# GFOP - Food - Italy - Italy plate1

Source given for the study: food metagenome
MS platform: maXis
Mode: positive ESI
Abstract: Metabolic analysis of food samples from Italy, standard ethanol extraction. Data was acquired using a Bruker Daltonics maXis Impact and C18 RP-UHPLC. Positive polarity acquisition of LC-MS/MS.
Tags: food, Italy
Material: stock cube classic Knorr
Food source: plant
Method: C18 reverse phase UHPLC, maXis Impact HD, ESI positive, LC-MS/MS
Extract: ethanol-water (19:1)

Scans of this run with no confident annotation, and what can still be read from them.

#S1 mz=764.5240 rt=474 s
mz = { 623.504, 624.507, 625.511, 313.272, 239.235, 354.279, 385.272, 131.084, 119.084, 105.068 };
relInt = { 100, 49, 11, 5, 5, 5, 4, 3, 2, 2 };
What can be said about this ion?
Composition C43H75NO8P+; not identified further.

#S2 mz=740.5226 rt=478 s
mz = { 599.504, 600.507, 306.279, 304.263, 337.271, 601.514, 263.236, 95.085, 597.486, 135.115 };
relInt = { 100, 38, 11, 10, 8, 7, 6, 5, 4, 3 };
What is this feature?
Composition C41H75NO8P+; not identified further.

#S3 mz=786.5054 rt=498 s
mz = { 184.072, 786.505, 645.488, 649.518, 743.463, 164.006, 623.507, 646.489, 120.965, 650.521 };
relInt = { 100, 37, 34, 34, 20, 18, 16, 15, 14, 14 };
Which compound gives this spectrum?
Best ion formula, uncertain: C43H74NNaO8P+. Class: Glycerophospholipids.
Peaks: 786.505 C43H74NNaO8P+ precursor | 743.463 C41H69NaO8P+ loss of C2H5N | 623.507 C38H72O4P+ loss of C5H2NNaO4 | 164.006 C2H8NNaO4P+

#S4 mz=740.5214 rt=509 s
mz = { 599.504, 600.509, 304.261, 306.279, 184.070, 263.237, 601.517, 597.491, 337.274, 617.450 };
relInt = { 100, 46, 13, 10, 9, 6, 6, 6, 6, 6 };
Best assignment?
Composition C41H75NO8P+; not identified further.

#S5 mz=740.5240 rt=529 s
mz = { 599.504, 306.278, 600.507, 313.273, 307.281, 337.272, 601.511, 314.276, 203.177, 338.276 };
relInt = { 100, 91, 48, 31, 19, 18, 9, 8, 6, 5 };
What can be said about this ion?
Composition C41H75NO8P+; not identified further.
Peaks: 337.272 C21H37O3+ | 313.273 C19H37O3+ | 306.278 C20H36NO+ | 203.177 C15H23+

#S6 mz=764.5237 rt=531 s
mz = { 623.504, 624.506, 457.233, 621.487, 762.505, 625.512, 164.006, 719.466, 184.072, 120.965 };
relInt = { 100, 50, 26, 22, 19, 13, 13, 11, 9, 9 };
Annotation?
Best ion formula, uncertain: C43H75NO8P+.

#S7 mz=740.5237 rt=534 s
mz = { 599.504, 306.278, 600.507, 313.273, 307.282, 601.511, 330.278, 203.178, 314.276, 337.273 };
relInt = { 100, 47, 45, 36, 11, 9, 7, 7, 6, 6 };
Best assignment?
Composition C41H75NO8P+; not identified further.
Peaks: 330.278 C22H36NO+ | 313.273 C19H37O3+ | 306.278 C20H36NO+ | 203.178 C15H23+

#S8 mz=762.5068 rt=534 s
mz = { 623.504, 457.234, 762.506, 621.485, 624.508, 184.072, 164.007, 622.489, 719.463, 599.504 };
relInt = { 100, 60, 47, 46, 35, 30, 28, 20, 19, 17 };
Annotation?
Composition C41H74NNaO8P+; not identified further.
Peaks: 762.506 C41H74NNaO8P+ precursor | 719.463 C39H69NaO8P+ loss of C2H5N | 457.234 C23H38O7P+ | 164.007 C2H8NNaO4P+

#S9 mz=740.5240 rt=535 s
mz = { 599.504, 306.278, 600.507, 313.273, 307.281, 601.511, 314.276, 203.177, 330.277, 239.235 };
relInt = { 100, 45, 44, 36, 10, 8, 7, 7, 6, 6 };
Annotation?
Composition C41H75NO8P+; not identified further.
Peaks: 330.277 C22H36NO+ | 306.278 C20H36NO+ | 239.235 C16H31O+ | 203.177 C15H23+

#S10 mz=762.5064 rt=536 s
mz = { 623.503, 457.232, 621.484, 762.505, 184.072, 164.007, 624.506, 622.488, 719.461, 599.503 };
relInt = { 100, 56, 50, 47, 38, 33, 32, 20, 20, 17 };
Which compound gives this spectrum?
Best ion formula, uncertain: C41H74NNaO8P+.
Peaks: 762.505 C41H74NNaO8P+ precursor | 719.461 C39H69NaO8P+ loss of C2H5N | 599.503 C39H67O4+ loss of C2H7NNaO4P | 164.007 C2H8NNaO4P+

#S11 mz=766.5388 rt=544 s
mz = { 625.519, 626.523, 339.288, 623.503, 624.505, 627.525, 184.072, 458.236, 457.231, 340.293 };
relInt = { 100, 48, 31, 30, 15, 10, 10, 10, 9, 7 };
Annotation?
Composition C43H77NO8P+; not identified further.
Peaks: 457.231 C23H38O7P+ | 184.072 C5H15NO4P+

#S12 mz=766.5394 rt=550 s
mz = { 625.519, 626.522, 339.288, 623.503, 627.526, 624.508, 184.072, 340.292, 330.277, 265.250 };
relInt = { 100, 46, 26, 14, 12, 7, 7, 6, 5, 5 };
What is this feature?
Composition C43H77NO8P+; not identified further.

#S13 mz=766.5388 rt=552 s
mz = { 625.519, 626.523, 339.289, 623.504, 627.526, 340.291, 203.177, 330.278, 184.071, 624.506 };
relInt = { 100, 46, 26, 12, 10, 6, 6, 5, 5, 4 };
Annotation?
Composition C43H77NO8P+; not identified further.

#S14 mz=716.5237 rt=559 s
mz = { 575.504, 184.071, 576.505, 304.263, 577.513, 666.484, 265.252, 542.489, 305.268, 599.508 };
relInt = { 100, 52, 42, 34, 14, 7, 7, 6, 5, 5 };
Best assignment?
Composition C39H75NO8P+; not identified further.
Peaks: 599.508 C36H72O4P+ loss of C3H3NO4 | 577.513 C37H69O4+ loss of C2H6NO4P | 542.489 C36H64NO2+ loss of C3H11O6P | 304.263 C20H34NO+ | 265.252 C18H33O+ | 184.071 C5H15NO4P+

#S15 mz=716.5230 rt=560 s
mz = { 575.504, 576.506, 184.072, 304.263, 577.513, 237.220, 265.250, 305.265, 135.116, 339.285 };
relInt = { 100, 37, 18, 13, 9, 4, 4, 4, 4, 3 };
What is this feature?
Composition C39H75NO8P+; not identified further.

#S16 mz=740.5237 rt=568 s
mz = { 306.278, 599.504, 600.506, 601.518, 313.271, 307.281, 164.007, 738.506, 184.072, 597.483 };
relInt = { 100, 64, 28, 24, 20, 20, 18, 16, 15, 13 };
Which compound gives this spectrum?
Best ion formula, uncertain: C41H75NO8P+. A better scan would help confirm this.
Peaks: 601.518 C39H69O4+ loss of C2H6NO4P | 313.271 C19H37O3+ | 306.278 C20H36NO+

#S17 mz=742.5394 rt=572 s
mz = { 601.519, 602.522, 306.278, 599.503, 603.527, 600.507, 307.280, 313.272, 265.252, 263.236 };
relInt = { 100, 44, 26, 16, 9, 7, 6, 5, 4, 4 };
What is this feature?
Composition C41H77NO8P+; not identified further.

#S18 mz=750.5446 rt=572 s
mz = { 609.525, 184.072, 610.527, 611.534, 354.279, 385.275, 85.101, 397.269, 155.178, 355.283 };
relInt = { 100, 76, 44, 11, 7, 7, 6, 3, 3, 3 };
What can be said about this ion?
Composition C43H77NO7P+; not identified further.
Peaks: 611.534 C41H71O3+ loss of C2H6NO4P | 354.279 C24H36NO+ | 85.101 C6H13+

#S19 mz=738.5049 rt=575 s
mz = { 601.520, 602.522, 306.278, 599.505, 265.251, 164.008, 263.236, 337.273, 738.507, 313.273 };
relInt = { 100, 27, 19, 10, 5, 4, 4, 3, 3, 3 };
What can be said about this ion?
Best ion formula, uncertain: C39H74NNaO8P+.

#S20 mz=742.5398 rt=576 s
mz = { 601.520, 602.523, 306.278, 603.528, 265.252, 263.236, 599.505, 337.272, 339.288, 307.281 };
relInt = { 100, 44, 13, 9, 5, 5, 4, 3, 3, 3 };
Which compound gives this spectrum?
Composition C41H77NO8P+; not identified further.

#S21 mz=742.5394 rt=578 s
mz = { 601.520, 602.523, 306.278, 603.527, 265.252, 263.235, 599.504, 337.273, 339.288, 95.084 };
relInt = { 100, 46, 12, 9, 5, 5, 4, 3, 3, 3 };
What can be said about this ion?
Composition C41H77NO8P+; not identified further.

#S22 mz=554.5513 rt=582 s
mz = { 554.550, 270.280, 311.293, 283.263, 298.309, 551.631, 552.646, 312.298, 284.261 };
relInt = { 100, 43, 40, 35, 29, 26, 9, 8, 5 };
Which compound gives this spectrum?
Composition C35H72NO3+; not identified further.
Peaks: 554.550 C35H72NO3+ precursor | 311.293 C20H39O2+ | 298.309 C19H40NO+ | 283.263 C18H35O2+

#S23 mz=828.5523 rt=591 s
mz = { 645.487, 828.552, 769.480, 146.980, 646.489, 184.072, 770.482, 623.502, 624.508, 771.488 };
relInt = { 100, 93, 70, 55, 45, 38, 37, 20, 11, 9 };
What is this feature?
Composition C46H80NNaO8P+; not identified further.

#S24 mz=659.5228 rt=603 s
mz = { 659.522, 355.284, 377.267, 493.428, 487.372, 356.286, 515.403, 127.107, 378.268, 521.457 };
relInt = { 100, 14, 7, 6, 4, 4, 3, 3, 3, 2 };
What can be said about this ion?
Best ion formula, uncertain: C39H72NaO6+.
Peaks: 659.522 C39H72NaO6+ precursor | 521.457 C33H61O4+ loss of C6H11NaO2 | 515.403 C31H56NaO4+ loss of C8H16O2 | 493.428 C33H58NaO+ loss of C6H14O5 | 487.372 C29H52NaO4+ loss of C10H20O2 | 355.284 C21H39O4+

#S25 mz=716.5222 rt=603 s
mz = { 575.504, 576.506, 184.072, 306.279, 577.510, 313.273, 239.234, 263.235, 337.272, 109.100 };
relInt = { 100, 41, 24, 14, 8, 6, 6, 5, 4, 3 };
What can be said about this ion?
Composition C39H75NO8P+; not identified further.

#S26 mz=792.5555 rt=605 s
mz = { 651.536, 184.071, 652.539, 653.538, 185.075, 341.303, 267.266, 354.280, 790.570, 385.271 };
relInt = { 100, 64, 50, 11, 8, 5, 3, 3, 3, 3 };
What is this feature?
Composition C45H79NO8P+; not identified further.
Peaks: 341.303 C21H41O3+ | 184.071 C5H15NO4P+

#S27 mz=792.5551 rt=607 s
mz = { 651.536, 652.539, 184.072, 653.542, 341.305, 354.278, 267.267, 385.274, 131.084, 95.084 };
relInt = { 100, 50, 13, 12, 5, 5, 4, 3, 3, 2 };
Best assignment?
Composition C45H79NO8P+; not identified further.

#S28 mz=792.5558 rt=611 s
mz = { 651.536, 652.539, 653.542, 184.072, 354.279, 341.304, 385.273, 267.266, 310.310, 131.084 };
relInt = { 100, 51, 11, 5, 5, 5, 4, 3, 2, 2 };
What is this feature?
Composition C45H79NO8P+; not identified further.

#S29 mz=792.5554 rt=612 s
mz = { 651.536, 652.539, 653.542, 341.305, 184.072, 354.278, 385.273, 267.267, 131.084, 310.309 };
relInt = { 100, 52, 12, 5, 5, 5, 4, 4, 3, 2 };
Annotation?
Composition C45H79NO8P+; not identified further.

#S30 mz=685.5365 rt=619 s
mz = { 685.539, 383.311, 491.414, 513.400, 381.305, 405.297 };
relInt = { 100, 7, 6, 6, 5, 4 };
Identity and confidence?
Best ion formula, uncertain: C43H73O6+.

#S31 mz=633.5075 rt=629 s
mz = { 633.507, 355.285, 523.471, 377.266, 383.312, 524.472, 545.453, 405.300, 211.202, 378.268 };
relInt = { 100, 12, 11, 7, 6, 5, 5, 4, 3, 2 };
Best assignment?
Composition C37H70NaO6+; not identified further. Class: Glycerolipids.
Peaks: 633.507 C37H70NaO6+ precursor | 523.471 C33H63O4+ loss of C4H7NaO2 | 377.266 C21H38NaO4+ | 211.202 C14H27O+

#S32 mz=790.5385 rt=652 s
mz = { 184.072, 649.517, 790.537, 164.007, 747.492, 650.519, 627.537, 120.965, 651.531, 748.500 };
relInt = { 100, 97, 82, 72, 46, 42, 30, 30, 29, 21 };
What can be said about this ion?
Best ion formula, uncertain: C45H77NO8P+. Class: Glycerophospholipids.
Peaks: 790.537 C45H77NO8P+ precursor | 747.492 C43H72O8P+ loss of C2H5N | 651.531 C43H71O4+ loss of C2H6NO4P | 649.517 C43H69O4+ loss of C2H8NO4P | 184.072 C5H15NO4P+

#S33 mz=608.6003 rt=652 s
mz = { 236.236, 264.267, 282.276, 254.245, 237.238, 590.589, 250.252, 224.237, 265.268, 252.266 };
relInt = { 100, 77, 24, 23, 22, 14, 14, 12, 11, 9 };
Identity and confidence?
A weak lead: Cer 39:1;O2, C39H77NO3, [M+H]+.
Peaks: 282.276 C18H36NO+ | 264.267 C18H34N+ | 254.245 C16H32NO+ | 252.266 C17H34N+ | 250.252 C17H32N+ | 236.236 C16H30N+ | 224.237 C15H30N+

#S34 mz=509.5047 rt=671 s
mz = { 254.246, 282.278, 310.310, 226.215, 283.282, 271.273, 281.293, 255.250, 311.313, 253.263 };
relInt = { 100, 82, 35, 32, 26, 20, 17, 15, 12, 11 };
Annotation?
Tentatively N-[2-(tetradecanoylamino)ethyl]hexadecanamide, CCCCCCCCCCCCCCCC(=O)NCCNC(=O)CCCCCCCCCCCCC or a related isomer (C32H64N2O2, [M+H]+). Class: Fatty Acyls.
Chance of each structure for C32H64N2O2 [M+H]+: N-[2-(tetradecanoylamino)ethyl]hexadecanamide, CCCCCCCCCCCCCCCC(=O)NCCNC(=O)CCCCCCCCCCCCC: 0.50 | other: 0.50
Peaks: 310.310 C20H40NO+ loss of C12H25NO | 282.278 C18H36NO+ | 281.293 C18H37N2+ | 271.273 C16H35N2O+ | 254.246 C16H32NO+ | 253.263 C16H33N2+ | 226.215 C14H28NO+
